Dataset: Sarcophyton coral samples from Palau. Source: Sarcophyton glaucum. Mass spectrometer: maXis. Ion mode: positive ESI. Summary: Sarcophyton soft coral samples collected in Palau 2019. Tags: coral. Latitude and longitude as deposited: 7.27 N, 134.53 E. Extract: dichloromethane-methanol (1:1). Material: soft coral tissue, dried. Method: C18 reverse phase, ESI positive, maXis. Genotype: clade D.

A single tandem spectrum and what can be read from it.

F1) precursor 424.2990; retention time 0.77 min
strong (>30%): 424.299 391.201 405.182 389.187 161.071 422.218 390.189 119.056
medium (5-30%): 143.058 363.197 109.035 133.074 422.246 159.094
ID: No confident formula. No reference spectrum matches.
